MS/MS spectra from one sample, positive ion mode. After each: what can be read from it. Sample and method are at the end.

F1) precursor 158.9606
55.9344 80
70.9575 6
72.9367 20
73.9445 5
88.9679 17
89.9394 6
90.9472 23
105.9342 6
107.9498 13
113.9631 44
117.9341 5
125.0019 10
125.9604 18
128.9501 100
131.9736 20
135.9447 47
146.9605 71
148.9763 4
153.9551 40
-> Likely inorganic or metal-containing ion. Observed at 1.7 min.

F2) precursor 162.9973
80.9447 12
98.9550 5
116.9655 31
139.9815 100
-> Likely inorganic or metal-containing ion. Observed at 1.6 min.

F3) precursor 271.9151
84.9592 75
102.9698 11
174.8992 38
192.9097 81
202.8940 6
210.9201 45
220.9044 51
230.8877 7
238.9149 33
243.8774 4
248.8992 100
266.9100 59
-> Likely inorganic or metal-containing ion. Observed at 1.6 min.

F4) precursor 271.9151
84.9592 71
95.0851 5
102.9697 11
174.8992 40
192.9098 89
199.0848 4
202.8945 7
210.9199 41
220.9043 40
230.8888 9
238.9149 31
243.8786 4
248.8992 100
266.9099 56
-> Likely inorganic or metal-containing ion. Observed at 1.8 min.

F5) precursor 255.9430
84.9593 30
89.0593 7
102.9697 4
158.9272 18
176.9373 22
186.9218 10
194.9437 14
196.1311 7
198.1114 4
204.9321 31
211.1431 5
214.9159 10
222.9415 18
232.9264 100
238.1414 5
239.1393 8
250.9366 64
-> Likely inorganic or metal-containing ion. Observed at 1.7 min.

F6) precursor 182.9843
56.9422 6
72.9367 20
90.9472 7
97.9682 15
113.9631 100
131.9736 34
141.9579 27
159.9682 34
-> Likely inorganic or metal-containing ion. Observed at 1.6 min.

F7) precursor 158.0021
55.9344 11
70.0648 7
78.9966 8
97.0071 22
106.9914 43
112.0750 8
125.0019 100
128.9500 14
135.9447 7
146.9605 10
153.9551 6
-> No annotation. Observed at 1.8 min.

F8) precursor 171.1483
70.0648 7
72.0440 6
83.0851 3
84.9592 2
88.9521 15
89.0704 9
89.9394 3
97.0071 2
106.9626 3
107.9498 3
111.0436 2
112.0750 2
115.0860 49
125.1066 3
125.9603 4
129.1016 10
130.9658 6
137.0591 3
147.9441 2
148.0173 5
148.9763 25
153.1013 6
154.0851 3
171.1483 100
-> Ion C9H19N2O+, likely [M+H]+ of C9H18N2O; structure open. Observed at 1.7 min.
Peak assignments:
  70.0648: C4H8N+
  72.0440: C3H6NO+ (C6H13N lost)
  83.0851: C6H11+ (C3H8N2O lost)
  89.0704: C3H9N2O+ (C6H10 lost)
  112.0750: C6H10NO+ (C3H9N lost)
  115.0860: C5H11N2O+ (C4H8 lost)
  125.1066: C7H13N2+ (C2H6O lost)
  129.1016: C6H13N2O+ (C3H6 lost)
  171.1483: C9H19N2O+ (precursor)

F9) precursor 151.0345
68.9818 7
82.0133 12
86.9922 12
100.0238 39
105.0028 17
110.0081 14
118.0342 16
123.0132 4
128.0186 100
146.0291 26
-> Reads as magnesium adduct ion (MgC5H7N2O2+). Observed at 1.8 min.

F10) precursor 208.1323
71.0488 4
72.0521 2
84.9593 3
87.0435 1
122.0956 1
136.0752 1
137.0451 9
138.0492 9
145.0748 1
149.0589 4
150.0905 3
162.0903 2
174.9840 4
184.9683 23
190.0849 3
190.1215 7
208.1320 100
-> Ion formula probably C12H18NO2+. Observed at 1.6 min.

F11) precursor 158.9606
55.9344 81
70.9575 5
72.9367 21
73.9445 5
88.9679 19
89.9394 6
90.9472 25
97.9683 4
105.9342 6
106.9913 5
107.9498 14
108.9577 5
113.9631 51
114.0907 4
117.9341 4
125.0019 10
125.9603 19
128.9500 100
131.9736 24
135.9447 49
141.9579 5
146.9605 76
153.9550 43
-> Likely inorganic or metal-containing ion. Observed at 1.8 min.

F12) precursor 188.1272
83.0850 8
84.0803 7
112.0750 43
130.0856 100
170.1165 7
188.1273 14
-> [M+H]+ of C9H17NO3; best candidate, uncertain: CC(=O)CC(C)NCCCC(=O)O. Observed at 1.7 min.
Ranked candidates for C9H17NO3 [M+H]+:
  CC(=O)CC(C)NCCCC(=O)O: 0.57
  CC(=O)CC(C)NC(C)(C)C(=O)O: 0.13
  none of these: 0.30
Peak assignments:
  83.0850: C6H11+
  84.0803: C5H10N+
  112.0750: C6H10NO+ (C3H8O2 lost)
  130.0856: C6H12NO2+ (C3H6O lost)
  170.1165: C9H16NO2+ (H2O lost)
  188.1273: C9H18NO3+ (precursor)

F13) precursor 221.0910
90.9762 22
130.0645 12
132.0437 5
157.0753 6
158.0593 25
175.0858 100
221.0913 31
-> [M+H]+ of C11H12N2O3; best candidate, uncertain: Oxindolylalanine, NC(CC1C(=O)Nc2ccccc21)C(=O)O. Observed at 1.7 min.
Ranked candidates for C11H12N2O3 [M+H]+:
  Oxindolylalanine, NC(CC1C(=O)Nc2ccccc21)C(=O)O: 0.64
  O=C(O)C1CC2c3ccccc3NOC2N1: 0.04
  2-(3-amino-2-oxo-3,4-dihydro-1H-quinolin-4-yl)acetic acid, NC1C(=O)Nc2ccccc2C1CC(=O)O: 0.04
  O=C(O)C1CC2(O)c3ccccc3NC2N1: 0.03
  none of these: 0.25
Peak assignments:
  130.0645: C9H8N+ (C2H5NO3 lost)
  132.0437: C8H6NO+ (C3H7NO2 lost)
  157.0753: C10H9N2+ (CH2O2 + H2O lost)
  158.0593: C10H8NO+ (CH5NO2 lost)
  175.0858: C10H11N2O+ (CH2O2 lost)
  221.0913: C11H13N2O3+ (precursor)

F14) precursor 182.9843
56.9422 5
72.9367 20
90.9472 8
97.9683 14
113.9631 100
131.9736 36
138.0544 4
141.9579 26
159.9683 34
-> Likely inorganic or metal-containing ion. Observed at 1.7 min.

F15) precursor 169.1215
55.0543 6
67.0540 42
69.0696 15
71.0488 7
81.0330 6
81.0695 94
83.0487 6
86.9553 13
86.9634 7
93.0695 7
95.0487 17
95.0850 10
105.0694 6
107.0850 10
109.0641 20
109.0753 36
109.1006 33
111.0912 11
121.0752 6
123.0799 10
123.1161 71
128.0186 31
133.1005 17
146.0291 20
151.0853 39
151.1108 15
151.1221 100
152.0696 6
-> The ion is C10H17O2+. Observed at 1.7 min.
Peak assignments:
  55.0543: C4H7+
  67.0540: C5H7+
  69.0696: C5H9+
  71.0488: C4H7O+ (C6H10O lost)
  81.0330: C5H5O+ (C5H12O lost)
  81.0695: C6H9+ (C4H8O2 lost)
  83.0487: C5H7O+ (C5H10O lost)
  93.0695: C7H9+ (C3H8O2 lost)
  95.0487: C6H7O+ (C4H10O lost)
  95.0850: C7H11+ (C3H6O2 lost)
  105.0694: C8H9+ (C2H8O2 lost)
  107.0850: C8H11+ (C2H6O2 lost)
  109.0641: C7H9O+ (C3H8O lost)
  109.1006: C8H13+ (C2H4O2 lost)
  123.0799: C8H11O+ (C2H6O lost)
  123.1161: C9H15+ (CH2O2 lost)
  133.1005: C10H13+ (2 H2O lost)
  151.1108: C10H15O+ (H2O lost)

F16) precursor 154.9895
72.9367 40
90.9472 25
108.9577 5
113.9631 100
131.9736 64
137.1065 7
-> Likely inorganic or metal-containing ion. Observed at 1.7 min.

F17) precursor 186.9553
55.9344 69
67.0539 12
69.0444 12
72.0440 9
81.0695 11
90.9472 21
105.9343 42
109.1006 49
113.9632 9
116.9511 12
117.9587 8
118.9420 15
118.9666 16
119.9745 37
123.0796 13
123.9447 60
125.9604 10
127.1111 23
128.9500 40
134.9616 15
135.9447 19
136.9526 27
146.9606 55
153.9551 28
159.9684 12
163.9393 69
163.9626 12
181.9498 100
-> Likely inorganic or metal-containing ion. Observed at 1.7 min.

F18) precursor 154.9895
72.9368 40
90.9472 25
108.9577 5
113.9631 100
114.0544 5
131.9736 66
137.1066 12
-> Likely inorganic or metal-containing ion. Observed at 1.6 min.

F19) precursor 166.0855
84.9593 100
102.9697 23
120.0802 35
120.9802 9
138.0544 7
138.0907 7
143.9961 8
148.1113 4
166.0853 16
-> The ion is C9H12NO2+. Much of the strong signal is not assigned to this ion. Observed at 1.7 min.

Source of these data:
Listed for the study as a whole: environmental samples, Synechococcus
MS platform: Q Exactive Plus
Study design: Interlaboratory comparison of LC-MS analysis of marine dissolved organic matter and algal extracts. Samples include an algal extract (A), a marine sample (M), and mixtures of the algal extract spiked into M at different amounts, run in triplicate.
Preparation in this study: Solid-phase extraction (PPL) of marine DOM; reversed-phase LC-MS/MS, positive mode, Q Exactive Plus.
Material: algal extract
Method: positive mode MS2, Q Exactive Plus
Data set: DOM Inter-Laboratory-LCMS-2021-Lab030
